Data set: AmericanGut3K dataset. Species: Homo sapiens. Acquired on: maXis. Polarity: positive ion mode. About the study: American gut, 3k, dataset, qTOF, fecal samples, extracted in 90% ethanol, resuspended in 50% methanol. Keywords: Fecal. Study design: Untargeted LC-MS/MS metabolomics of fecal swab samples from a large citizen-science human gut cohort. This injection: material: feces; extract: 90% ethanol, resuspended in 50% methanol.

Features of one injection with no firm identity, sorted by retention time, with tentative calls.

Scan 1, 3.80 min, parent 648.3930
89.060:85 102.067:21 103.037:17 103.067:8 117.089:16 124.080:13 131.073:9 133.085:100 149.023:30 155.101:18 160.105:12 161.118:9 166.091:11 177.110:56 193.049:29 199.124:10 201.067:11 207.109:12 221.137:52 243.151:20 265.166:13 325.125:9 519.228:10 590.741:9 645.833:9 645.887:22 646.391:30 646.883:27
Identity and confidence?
Tentative composition C32H58NO12+. Confidence 0.81.
Annotated peaks: 89.060 C4H9O2+; 133.085 C6H13O3+; 149.023 C8H5O3+; 193.049 C10H9O4+; 221.137 C10H21O5+; 265.166 C12H25O6+

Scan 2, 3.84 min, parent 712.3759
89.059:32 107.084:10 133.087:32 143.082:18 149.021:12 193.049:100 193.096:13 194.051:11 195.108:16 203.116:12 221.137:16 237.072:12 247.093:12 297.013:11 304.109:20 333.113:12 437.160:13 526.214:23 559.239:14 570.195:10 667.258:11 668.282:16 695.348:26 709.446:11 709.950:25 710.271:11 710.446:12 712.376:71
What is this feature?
Tentative composition C32H58NO16+. This scan alone may not settle the call. Confidence 0.76.
Annotated peaks: 89.059 C4H9O2+; 133.087 C6H13O3+; 193.049 C10H9O4+; 221.137 C10H21O5+; 304.109 C20H16O3+•; 333.113 C21H17O4+; 526.214 C21H36NO14+; 695.348 C32H55O16+ loss of NH3; 712.376 precursor

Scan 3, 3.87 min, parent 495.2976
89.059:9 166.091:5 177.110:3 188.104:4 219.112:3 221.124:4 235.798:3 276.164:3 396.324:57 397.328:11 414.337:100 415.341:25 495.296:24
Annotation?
Tentative composition C28H39N4O4+. This spectrum alone may not be enough to confirm it. Much of the strong signal is not assigned to this ion.

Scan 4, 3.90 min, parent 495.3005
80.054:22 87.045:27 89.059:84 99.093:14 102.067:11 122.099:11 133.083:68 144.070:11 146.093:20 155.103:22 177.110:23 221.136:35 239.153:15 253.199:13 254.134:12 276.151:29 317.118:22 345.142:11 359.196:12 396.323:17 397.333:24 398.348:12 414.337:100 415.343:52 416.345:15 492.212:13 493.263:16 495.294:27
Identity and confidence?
Precursor loses SO3 to 415.343. Small ions: 89.059 C4H9O2+. Often a marker: 89.059 (polyethylene glycol unit); isomers are possible. No formula scored well. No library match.

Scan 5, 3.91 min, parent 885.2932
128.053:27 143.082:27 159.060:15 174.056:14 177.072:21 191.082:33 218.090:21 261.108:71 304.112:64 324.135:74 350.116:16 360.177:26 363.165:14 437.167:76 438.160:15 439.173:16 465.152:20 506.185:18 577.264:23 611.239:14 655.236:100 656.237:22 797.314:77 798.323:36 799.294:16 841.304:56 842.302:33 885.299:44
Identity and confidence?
Precursor loses CO2 to 841.304, C3H2O3 to 799.294. No formula scored well. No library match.

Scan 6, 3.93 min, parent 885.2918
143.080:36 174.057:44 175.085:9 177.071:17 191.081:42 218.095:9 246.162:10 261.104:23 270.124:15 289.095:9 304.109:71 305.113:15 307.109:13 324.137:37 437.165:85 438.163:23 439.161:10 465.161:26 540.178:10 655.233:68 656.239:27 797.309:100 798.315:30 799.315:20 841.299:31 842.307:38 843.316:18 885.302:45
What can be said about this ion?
Precursor loses CO2 to 841.299. No formula scored well. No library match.

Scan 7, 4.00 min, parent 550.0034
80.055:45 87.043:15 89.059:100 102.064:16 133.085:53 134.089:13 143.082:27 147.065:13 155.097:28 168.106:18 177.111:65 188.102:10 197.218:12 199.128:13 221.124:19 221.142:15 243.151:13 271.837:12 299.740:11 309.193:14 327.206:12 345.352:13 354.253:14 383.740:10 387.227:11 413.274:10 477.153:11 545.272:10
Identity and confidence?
Small ions: 89.059 C4H9O2+, 87.043 C4H7O2+. Often a marker: 89.059 (polyethylene glycol unit); isomers are possible. No formula scored well. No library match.

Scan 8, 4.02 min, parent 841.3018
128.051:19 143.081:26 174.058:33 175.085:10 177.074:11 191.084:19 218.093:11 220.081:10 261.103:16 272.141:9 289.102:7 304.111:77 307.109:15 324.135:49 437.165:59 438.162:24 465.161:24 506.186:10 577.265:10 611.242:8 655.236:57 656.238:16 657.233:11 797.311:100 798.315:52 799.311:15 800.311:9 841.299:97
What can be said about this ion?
Tentative composition C38H49N8O10S2+. Confidence 0.67.
Annotated peaks: 143.081 C6H11N2O2+; 174.058 C7H12NO2S+; 175.085 C8H9N5+•; 218.093 C11H12N3O2+; 797.311 C37H49N8O8S2+ loss of CO2; 841.299 precursor
Possible structures for C38H48N8O10S2 [M+H]+ (probability): 0.15 CCN1CCN(C(=O)NC(C(=O)NC(C(=O)NC(C(=O)NCC2NC(C(=O)O)C(C)(C)S2)c2ccccc2)C2NC(C(=O)O)C(C)(C)S2)c2ccccc2)C(=O)C1=O (in silico); 0.85 other

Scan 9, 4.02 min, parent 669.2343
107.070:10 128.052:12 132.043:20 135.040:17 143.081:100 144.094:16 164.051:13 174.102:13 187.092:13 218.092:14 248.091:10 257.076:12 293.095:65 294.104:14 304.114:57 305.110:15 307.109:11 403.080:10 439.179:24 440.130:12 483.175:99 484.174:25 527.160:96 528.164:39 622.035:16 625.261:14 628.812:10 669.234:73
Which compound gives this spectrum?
Small ions: 174.102 C10H12N3+, 143.081 C6H11N2O2+, 107.070 C4H11O3+. No formula scored well. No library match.

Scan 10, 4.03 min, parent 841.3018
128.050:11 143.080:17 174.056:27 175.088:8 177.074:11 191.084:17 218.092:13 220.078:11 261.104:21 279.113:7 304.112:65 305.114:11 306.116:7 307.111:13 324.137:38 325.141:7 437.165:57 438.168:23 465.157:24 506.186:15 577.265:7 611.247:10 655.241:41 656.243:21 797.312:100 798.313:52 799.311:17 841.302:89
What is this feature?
Tentative composition C38H49N8O10S2+. Confidence 0.67.
Annotated peaks: 218.092 C11H12N3O2+; 797.312 C37H49N8O8S2+ loss of CO2; 841.302 precursor
Possible structures for C38H48N8O10S2 [M+H]+ (probability): 0.15 CCN1CCN(C(=O)NC(C(=O)NC(C(=O)NC(C(=O)NCC2NC(C(=O)O)C(C)(C)S2)c2ccccc2)C2NC(C(=O)O)C(C)(C)S2)c2ccccc2)C(=O)C1=O (in silico); 0.85 other

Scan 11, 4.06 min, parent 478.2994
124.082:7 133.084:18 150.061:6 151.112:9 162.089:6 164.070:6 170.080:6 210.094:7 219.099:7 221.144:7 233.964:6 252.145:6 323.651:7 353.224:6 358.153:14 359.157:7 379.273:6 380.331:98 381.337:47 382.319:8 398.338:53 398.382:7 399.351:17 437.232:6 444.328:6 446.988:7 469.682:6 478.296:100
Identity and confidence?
Tentative composition C27H44NO4S+. Confidence 0.59.
Annotated peaks: 151.112 C10H15O+; 164.070 C9H10NO2+; 170.080 C8H12NO3+; 210.094 C11H16NOS+; 380.331 C27H42N+ loss of H2O4S; 478.296 precursor

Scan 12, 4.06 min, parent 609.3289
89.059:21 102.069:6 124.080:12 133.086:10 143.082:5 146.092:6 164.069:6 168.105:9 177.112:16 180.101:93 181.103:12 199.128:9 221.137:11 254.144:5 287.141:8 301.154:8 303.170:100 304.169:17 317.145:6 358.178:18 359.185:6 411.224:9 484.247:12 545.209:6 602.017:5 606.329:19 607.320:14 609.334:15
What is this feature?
Tentative composition C33H45N4O7+. Class: Tetrapyrroles and derivatives. Confidence 0.63.
Annotated peaks: 146.092 C5H12N3O2+; 180.101 C10H14NO2+; 301.154 C17H21N2O3+; 303.170 C17H23N2O3+; 304.169 C21H22NO+; 317.145 C12H21N4O6+; 484.247 C31H34NO4+; 609.334 precursor

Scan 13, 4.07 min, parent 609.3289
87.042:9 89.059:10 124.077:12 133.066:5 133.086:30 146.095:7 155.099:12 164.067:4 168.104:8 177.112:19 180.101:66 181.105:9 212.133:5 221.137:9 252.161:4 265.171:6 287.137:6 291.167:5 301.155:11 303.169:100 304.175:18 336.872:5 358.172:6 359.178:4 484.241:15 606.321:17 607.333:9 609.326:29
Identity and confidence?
C33H45N4O7+; most likely C33H44N4O7 as [M+H]+. No structure assigned. Confidence 0.78.
Annotated peaks: 146.095 C10H12N+; 180.101 C10H14NO2+; 265.171 C18H21N2+; 287.137 C16H19N2O3+; 301.155 C17H21N2O3+; 303.169 C17H23N2O3+; 484.241 C26H34N3O6+; 609.326 precursor

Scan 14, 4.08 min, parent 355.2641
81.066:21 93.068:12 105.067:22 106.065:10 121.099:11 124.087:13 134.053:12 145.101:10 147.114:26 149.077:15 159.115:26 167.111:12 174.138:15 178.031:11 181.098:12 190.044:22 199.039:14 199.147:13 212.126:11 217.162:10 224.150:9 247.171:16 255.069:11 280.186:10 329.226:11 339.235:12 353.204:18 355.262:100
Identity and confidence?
Tentative composition C24H35O2+. This scan alone may not settle the call. Much of the strong signal is not assigned to this ion.

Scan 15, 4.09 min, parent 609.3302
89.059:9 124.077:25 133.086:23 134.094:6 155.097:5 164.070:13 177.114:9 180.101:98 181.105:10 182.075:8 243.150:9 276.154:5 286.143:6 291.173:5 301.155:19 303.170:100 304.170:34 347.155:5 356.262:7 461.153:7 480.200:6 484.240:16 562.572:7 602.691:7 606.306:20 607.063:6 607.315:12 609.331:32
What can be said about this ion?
C33H45N4O7+; most likely C33H44N4O7 as [M+H]+. No structure assigned. Confidence 0.90.
Annotated peaks: 164.070 C9H10NO2+; 180.101 C10H14NO2+; 276.154 C11H22N3O5+; 286.143 C17H20NO3+; 291.173 C21H23O+; 301.155 C17H21N2O3+; 303.170 C17H23N2O3+; 304.170 C21H22NO+; 347.155 C13H23N4O7+; 480.200 C27H30NO7+; 609.331 precursor
Possible structures for C33H44N4O7 [M+H]+ (probability): 0.12 CCC1=C(C)C(Cc2[nH]c(Cc3[nH]c(CC4NC(=O)C(C)=C4CCO)c(C)c3CCC(=O)O)c(CCC(=O)O)c2C)NC1=O; 0.03 CCC1C(=O)NC(Cc2[nH]c(Cc3[nH]c(C=C4NC(=O)C(C)C4CC)c(C)c3CCC(=O)O)c(CCC(=O)O)c2C)C1=CO; 0.85 other
